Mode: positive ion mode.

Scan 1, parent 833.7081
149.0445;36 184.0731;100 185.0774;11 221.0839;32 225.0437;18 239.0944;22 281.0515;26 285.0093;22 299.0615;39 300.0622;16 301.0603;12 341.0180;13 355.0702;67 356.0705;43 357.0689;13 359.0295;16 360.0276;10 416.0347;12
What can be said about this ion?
Fragments with one fitting formula: 149.0445 C5H9O5+. The spectrum may be mixed. tR 1060 s. Collision energy 30.

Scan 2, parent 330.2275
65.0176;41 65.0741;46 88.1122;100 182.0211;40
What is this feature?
Best ion formula, uncertain: C17H32NO5+. Much of the strong signal is not assigned to this ion. The spectrum may be mixed. tR 1059 s. Collision energy 30.

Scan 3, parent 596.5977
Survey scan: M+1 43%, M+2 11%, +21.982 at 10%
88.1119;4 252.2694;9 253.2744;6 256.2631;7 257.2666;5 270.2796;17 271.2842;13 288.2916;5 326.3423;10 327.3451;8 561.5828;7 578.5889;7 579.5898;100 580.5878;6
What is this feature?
Ion formula C38H78NO3+; adduct and structure open. tR 1059 s. Collision energy 30.

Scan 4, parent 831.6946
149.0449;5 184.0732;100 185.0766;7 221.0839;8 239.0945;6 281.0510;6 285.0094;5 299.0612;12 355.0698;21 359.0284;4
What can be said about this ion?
Reads as siloxane background ion. The spectrum may be mixed. tR 1059 s. Collision energy 30.

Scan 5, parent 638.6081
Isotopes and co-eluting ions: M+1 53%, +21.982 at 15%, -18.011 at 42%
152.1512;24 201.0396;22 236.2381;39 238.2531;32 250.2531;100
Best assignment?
Peaks explained: 250.2531 C17H32N+, 238.2531 C16H32N+. Probably Cer 40:1;O3, C40H79NO4, as [M+H]+. tR 1060 s. Collision energy 30.

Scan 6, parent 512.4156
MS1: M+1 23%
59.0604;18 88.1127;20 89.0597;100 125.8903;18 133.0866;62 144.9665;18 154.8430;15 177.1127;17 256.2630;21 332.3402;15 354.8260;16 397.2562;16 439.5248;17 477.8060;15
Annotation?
Ion formula C26H58NO8+; adduct and structure open. Likely class: Organooxygen compounds. This scan alone may not settle the call. tR 1059 s. Collision energy 30.

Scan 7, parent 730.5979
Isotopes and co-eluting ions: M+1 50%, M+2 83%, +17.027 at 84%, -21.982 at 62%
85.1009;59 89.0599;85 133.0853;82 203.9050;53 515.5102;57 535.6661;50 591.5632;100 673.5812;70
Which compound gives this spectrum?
Ion formula C45H80NO6+; adduct and structure open. This scan alone may not settle the call. tR 1059 s. Collision energy 30.

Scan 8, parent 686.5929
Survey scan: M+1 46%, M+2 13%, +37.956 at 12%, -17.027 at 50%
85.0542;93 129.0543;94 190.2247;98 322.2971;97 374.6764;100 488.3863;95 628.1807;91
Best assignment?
Best ion formula, uncertain: C40H80NO7+. This scan alone may not settle the call. Much of the strong signal is not assigned to this ion. tR 1059 s. Collision energy 30.

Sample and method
Acquired on: Thermo Orbitrap ID-X Tribrid
Study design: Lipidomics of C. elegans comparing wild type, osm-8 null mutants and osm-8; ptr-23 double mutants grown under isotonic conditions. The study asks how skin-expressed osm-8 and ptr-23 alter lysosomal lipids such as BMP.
Sample: run type: pooled QC; method: positive mode lipidomics, C18; chromatography: Reversed phase; Thermo Accucore Vanquish C18+ UHPLC (100 x 2.1mm, 1.5um); material: Worms
Data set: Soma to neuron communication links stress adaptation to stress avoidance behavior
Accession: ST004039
